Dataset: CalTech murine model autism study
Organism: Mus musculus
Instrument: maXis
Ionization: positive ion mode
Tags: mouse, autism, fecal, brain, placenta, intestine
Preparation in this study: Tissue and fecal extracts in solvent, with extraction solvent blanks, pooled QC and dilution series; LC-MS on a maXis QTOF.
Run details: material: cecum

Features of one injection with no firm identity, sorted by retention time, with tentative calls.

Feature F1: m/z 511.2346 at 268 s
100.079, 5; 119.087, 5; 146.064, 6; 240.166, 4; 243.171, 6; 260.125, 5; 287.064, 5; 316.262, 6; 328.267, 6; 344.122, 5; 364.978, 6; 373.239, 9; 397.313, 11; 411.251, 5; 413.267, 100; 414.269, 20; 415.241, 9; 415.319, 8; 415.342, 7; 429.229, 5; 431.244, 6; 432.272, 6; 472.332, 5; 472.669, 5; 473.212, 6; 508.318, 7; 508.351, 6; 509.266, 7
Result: Ion formula probably C24H40NaO8S+. Confidence 0.60.
Peak assignments: 415.241: C23H36NaO5+ loss of CH4O3S; 413.267: C24H38NaO4+ loss of H2O4S; 243.171: C15H24NaO+; 119.087: C9H11+

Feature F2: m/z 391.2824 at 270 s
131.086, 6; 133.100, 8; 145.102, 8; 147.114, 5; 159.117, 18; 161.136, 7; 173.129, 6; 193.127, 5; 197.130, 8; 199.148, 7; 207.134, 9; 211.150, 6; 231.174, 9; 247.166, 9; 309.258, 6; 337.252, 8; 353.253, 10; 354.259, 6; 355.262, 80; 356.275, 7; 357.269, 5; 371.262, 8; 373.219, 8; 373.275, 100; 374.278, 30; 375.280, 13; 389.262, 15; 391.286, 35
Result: [M+H-H2O]+ of C24H40O5; a weak lead is cholic acid, CC(CCC(=O)O)C1CCC2C3C(O)CC4CC(O)CCC4(C)C3CC(O)C12C or something close to it. Likely class: Steroids and steroid derivatives. Confidence 0.57.
Peak assignments: 391.286: precursor; 373.275: C24H37O3+ loss of H2O; 355.262: C24H35O2+ loss of 2 H2O; 337.252: C24H33O+ loss of 3 H2O; 309.258: C23H33+ loss of CH6O4; 231.174: C16H23O+ loss of C8H16O3; 199.148: C15H19+ loss of C9H20O4; 159.117: C12H15+; 145.102: C11H13+; 131.086: C10H11+
Structure candidates, most likely first: 3beta-Hydroxy-11-oxo-5beta-cholan-24-oic Acid, CC(CCC(=O)O)C1CCC2C3CCC4CC(O)CCC4(C)C3C(=O)CC12C as [M+H]+ 0.06; cholic acid, CC(CCC(=O)O)C1CCC2C3C(O)CC4CC(O)CCC4(C)C3CC(O)C12C as [M+H-H2O]+ 0.04; 3a,7k-chenodeoxy-cholic-acid, CC(CCC(=O)O)C1CCC2C3C(=O)CC4CC(O)CCC4(C)C3CCC12C as [M+H]+ 0.04; other 0.86

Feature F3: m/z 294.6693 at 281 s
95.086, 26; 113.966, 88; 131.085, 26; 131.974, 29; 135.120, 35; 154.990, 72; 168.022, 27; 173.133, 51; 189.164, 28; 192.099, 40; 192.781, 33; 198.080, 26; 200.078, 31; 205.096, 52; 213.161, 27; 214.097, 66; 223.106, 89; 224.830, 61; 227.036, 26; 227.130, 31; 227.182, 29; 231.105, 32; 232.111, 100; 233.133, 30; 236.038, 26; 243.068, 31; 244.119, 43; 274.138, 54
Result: No confident match or formula.

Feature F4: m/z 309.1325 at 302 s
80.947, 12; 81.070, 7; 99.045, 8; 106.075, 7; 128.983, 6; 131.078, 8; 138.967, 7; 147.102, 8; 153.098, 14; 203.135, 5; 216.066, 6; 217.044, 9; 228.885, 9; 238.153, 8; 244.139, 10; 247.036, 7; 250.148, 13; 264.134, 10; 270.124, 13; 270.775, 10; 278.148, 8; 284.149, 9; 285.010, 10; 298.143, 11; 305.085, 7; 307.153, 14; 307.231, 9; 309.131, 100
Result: Ion formula probably C14H22NaO6+. This ion alone may not settle the call.

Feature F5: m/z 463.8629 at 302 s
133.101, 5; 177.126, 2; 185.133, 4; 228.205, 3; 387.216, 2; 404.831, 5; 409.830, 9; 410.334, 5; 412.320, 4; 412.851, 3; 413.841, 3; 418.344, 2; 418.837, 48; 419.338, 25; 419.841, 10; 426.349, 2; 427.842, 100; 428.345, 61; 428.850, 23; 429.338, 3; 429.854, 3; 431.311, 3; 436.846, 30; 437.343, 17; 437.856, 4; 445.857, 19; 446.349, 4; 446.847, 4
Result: Precursor loses 2 H2O to 427.842. Small ions: 133.101 C10H13+.

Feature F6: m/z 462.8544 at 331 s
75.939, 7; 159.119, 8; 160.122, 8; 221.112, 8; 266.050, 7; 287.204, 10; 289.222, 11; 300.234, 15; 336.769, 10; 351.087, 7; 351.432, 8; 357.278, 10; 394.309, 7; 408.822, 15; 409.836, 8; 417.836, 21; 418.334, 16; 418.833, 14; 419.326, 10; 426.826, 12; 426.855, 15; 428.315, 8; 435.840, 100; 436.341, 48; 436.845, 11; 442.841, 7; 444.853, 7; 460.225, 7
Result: Precursor loses 3 H2O to 408.822.

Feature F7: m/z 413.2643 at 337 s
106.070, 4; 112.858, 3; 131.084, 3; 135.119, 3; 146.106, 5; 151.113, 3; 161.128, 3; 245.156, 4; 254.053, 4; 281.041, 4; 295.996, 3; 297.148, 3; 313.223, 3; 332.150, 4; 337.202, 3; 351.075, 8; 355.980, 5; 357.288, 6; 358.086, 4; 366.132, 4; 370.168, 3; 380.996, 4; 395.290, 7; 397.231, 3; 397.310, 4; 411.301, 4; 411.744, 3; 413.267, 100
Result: Composition C24H38NaO4+; not identified further. This ion alone may not settle the call.

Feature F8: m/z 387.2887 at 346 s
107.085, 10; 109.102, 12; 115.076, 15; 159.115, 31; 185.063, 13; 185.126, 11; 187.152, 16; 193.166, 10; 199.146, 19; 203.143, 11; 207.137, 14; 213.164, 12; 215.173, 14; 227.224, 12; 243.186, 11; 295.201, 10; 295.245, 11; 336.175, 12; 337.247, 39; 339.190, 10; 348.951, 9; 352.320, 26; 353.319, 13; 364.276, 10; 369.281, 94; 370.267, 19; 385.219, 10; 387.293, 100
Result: Small ions: 115.076 C6H11O2+, 109.102 C8H13+, 107.085 C8H11+.

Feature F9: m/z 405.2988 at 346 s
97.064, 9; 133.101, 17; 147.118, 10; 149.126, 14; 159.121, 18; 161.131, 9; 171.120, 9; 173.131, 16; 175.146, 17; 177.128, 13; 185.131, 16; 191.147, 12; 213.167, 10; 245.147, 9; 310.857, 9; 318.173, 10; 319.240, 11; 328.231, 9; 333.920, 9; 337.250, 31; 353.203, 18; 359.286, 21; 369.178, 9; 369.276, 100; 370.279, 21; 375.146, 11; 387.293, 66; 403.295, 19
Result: Composition C25H41O4+; not identified further.

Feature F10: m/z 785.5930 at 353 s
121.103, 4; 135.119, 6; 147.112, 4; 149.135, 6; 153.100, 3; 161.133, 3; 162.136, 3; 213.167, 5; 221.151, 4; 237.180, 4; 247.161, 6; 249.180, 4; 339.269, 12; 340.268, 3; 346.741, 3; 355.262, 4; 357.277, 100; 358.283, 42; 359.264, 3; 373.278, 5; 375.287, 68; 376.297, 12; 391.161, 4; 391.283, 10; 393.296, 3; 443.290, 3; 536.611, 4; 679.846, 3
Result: Composition C48H81O8+; not identified further. A better scan would help confirm this. Confidence 0.97.
Peak assignments: 391.283: C24H39O4+; 375.287: C24H39O3+; 357.277: C24H37O2+; 355.262: C24H35O2+; 339.269: C24H35O+

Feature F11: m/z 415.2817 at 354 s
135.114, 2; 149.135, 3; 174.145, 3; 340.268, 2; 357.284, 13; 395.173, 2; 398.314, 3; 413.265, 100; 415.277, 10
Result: Composition C24H40NaO4+; not identified further.

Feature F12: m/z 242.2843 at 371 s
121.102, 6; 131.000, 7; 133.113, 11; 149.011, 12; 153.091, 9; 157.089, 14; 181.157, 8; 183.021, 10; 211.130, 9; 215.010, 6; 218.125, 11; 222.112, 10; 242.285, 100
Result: Ion formula probably C16H36N+.

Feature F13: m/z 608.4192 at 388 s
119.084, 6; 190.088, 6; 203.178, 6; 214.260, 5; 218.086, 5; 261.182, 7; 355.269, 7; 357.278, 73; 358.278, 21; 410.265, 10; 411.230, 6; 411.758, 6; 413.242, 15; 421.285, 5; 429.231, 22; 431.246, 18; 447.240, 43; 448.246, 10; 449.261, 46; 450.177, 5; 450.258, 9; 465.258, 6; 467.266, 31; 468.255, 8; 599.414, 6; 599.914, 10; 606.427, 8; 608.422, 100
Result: No confident match or formula.

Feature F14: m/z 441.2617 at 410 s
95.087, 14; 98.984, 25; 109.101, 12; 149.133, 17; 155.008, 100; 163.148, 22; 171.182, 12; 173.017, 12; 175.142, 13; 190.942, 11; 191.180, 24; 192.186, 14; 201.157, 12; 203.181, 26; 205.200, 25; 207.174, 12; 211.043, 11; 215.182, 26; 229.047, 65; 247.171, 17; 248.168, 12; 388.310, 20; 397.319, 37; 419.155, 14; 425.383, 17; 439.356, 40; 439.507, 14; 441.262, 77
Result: Composition C20H42O8P+; not identified further. A better scan would help confirm this. Some main peaks are unassigned, so the spectrum may be mixed.

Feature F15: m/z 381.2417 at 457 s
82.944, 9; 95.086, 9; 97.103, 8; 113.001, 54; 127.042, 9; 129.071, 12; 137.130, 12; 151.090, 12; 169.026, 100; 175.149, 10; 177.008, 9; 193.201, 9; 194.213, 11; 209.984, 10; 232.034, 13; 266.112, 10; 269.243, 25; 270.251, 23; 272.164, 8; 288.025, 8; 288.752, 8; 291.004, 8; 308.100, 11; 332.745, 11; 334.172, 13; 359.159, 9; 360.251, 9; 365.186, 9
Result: Small ions: 95.086 C7H11+.

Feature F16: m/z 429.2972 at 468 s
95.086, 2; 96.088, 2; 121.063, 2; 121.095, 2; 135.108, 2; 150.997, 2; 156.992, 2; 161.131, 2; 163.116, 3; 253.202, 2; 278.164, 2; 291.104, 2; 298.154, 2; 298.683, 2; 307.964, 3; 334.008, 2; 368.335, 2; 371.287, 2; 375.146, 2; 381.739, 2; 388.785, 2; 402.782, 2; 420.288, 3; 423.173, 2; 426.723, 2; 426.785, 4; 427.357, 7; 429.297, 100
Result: Ion formula probably C25H42NaO4+. This ion alone may not settle the call.

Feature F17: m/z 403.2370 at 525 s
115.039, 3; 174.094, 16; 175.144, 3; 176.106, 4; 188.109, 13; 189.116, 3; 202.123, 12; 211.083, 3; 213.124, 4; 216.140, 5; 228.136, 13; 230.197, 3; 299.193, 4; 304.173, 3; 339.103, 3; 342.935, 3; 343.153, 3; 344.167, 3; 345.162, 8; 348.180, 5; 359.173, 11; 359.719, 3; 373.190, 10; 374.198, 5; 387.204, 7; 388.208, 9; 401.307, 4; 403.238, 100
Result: The ion at 202.123 would be the monomer if this is a proton-bound dimer. Small ions: 115.039 C5H7O3+.

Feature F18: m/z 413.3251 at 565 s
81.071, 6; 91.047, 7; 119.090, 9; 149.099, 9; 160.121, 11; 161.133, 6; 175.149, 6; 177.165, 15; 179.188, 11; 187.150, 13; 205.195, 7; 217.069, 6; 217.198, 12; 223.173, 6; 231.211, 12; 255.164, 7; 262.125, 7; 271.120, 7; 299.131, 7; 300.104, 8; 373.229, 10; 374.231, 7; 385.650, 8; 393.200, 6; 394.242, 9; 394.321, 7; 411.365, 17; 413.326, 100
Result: Small ions: 161.133 C12H17+, 81.071 C6H9+.

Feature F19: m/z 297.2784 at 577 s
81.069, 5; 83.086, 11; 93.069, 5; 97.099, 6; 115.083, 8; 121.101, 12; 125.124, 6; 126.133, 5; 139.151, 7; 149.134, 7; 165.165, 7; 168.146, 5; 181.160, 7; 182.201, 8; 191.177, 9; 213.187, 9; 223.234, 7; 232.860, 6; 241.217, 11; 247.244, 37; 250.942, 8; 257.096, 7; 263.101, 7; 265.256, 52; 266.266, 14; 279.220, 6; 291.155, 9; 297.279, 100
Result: Composition C19H37O2+; not identified further.
